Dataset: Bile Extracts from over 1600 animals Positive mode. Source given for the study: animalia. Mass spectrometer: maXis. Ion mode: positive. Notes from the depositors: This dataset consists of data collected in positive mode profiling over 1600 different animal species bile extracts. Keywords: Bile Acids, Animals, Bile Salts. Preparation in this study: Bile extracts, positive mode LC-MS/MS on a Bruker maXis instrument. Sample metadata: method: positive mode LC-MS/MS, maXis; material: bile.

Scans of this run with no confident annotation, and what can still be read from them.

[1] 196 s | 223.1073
VS (above 60% of base peak) | 120.0810 [C8H10N+]
M (5-25%) | 103.0571	110.0727	121.0650 [C8H9O+]	121.0801	164.0778	176.1474	193.1339	204.1347	205.1430
W (below 5%) | 131.0762	146.0627	147.0813	167.1064	178.1266	184.1111	204.9954	206.1270
What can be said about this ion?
Ion C11H15N2O3+, likely [M+H]+ of C11H14N2O3; structure open. (p = 0.85)

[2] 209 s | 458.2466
VS (above 60% of base peak) | 184.0725
M (5-25%) | 104.1037	125.0005 [C2H6O4P+]	185.0796 [C9H13O4+]	243.1566 [C13H23O4+]	426.2226 [C18H37NO8P+]
W (below 5%) | 110.0717	258.1015	394.1897	408.2169	427.2252
Annotation?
Ion formula probably C19H41NO9P+. (p = 0.51)

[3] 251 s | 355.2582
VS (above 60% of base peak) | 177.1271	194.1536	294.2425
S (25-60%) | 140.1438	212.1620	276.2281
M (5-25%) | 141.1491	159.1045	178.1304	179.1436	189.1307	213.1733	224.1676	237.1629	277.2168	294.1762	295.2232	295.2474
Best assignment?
Ranked ion formulas (unconfirmed): C19H35N2O4+ (score 0.43, explains 85%). Small ions: 140.1438 C9H18N+.

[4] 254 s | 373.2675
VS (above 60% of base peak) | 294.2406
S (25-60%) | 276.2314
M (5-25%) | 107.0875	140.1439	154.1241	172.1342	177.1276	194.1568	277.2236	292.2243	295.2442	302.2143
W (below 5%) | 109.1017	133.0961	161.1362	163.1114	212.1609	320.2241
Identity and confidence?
Ranked ion formulas (unconfirmed): C19H37N2O5+ (score 0.19, explains 73%). Small ions: 154.1241 C9H16NO+, 140.1439 C9H18N+.

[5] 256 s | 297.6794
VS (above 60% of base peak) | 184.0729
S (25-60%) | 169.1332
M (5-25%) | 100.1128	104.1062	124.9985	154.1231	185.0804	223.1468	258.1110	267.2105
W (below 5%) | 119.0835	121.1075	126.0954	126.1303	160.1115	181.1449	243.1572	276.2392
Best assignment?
No confident match or formula.

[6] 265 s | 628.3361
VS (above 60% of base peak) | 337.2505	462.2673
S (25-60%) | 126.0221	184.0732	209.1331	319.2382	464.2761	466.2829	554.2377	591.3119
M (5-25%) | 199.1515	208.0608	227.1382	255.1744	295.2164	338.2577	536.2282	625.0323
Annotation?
Ranked ion formulas (unconfirmed): C35H51NO7P+ (score 0.09, explains 88%). Neutral losses: C6H10O5 to 466.2829.

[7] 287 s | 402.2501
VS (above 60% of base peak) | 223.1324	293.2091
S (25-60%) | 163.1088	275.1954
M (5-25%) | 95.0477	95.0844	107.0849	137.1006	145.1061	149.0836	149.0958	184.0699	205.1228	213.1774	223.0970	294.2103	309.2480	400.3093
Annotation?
Not annotated.

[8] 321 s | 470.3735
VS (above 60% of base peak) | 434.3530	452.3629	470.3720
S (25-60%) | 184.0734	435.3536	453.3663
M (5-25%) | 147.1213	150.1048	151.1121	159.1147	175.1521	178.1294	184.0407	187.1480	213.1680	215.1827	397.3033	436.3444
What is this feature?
Neutral losses: H2O to 452.3629, 2 H2O to 434.3530.
